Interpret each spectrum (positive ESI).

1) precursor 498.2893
89.9370,"54"; 126.0221,"1000" <C2H8NO3S+>; 130.1216,"51"; 137.0597,"163" <C8H9O2+>; 163.0756,"73" <C10H11O2+>; 177.0913,"238" <C11H13O2+>; 239.9486,"53"; 373.2716,"106"
Annotation: Tentative composition C26H44NO6S+. This scan alone may not settle the call. Confidence 0.73. Retention time: 5.6 min.

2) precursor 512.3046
82.8654,"51"; 126.0221,"793" <C2H8NO3S+>; 141.1877,"60"; 142.0555,"59"; 151.0754,"1000" <C9H11O2+>; 175.1117,"138" <C12H15O+>; 191.1070,"168" <C12H15O2+>; 362.2346,"70" <C21H32NO4+>; 387.2868,"95"
Annotation: C27H46NO6S+; most likely C27H45NO6S as [M+H]+. No structure assigned. Confidence 0.83. Retention time: 5.9 min.
Chance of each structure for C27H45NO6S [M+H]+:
  0.17 Cc1c(O)cc2c(c1C)OC(C)(CCCC(C)CCCC(C)CCC(=O)NCCS(=O)(=O)O)CC2 (in silico)
  0.83 something else

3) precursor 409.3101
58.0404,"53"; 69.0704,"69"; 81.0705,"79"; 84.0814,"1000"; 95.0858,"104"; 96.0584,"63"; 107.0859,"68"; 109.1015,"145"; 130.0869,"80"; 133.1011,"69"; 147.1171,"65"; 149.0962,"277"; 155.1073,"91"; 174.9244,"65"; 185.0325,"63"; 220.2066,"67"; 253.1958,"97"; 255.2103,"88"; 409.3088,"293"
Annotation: Low-mass fragments fit 155.1073 C9H15O2+, 149.0962 C10H13O+, 147.1171 C11H15+, 133.1011 C10H13+, 130.0869 C6H12NO2+, 109.1015 C8H13+, 107.0859 C8H11+, 95.0858 C7H11+, 84.0814 C5H10N+, 81.0705 C6H9+, 69.0704 C5H9+. Commonly read as 84.0814 (lysine or pipecolate immonium), though other structures fit. Formula: undetermined. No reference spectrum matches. Retention time: 5.9 min.

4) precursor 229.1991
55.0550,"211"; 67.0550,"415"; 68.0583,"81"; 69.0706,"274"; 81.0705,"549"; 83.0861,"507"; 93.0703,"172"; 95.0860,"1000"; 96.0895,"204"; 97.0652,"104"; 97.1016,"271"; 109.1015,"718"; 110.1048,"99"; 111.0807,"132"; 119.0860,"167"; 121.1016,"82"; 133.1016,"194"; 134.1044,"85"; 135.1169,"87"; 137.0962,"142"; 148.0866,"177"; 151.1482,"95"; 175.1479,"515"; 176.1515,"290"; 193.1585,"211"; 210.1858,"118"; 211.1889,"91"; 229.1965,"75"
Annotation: Low-mass fragments fit 97.1016 C7H13+, 83.0861 C6H11+, 69.0706 C5H9+. Tentative formulas, best first: C14H29S+ 0.21. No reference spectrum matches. Retention time: 8.3 min.

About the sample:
Source: Rattus norvegicus
Instrument: Q Exactive
Preparation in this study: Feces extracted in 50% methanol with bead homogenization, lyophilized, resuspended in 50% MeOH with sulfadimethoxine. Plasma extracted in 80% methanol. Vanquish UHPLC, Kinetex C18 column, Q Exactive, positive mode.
Sample: material: feces; extract: methanol-water methanol-water (1:1); time: time point 4; sleep: sleep deprivation; treatment: control diet; latitude and longitude as deposited: 42.06 N, 87.67 W; method: C18 reverse phase, positive mode, Q Exactive; strain: Sprague Dawley
Project: ONR Primary - Stool and Plasma
